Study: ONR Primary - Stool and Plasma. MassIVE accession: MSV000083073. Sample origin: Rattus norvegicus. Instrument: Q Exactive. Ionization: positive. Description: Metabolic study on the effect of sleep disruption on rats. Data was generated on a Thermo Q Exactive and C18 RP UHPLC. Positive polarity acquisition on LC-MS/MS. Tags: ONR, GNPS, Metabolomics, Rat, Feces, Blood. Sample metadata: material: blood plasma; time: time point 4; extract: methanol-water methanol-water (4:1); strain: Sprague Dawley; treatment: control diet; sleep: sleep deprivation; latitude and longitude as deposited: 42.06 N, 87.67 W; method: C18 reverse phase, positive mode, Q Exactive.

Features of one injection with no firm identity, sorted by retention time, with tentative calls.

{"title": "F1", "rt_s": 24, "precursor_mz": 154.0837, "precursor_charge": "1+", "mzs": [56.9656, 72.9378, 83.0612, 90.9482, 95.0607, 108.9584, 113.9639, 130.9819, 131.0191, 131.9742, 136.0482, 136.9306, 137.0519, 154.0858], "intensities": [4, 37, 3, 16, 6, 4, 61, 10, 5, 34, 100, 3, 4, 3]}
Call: The ion is C6H13NNaO2+. Another ion of the same compound would help confirm this.

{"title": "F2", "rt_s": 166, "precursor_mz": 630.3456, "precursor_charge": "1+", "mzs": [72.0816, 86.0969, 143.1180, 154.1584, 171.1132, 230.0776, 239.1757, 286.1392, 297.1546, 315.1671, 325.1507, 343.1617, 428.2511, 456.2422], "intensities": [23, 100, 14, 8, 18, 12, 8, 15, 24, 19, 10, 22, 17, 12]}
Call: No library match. Formula: undetermined. By mass alone: 171.1132 C8H15N2O2+, 143.1180 C7H15N2O+, 86.0969 C5H12N+. Possible markers: 86.0969 (leucine or isoleucine immonium).

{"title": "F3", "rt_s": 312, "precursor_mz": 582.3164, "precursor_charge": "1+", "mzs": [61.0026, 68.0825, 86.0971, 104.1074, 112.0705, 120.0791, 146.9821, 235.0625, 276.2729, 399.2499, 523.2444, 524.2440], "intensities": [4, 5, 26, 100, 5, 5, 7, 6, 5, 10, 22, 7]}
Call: Tentatively the lipid PC 20:3 (C28H50NO8P, [M+Na]+).
Peak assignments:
  523.2444 C25H41NaO8P+ (C3H9N lost)
  146.9821 C2H5NaO4P+
  120.0791 C6H11NNa+
  104.1074 C5H14NO+
  86.0971 C5H12N+

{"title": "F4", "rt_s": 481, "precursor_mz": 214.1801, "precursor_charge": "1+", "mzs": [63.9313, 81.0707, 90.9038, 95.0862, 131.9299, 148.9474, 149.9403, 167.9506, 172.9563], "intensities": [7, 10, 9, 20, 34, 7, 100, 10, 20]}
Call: Ion formula probably C12H24NO2+. Another ion of the same compound would help confirm this. Much of the strong signal is not assigned to this ion.

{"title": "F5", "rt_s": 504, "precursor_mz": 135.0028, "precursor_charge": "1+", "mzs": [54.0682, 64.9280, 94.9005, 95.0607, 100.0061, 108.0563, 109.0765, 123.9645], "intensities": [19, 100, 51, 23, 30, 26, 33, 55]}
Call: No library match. Formula: undetermined.
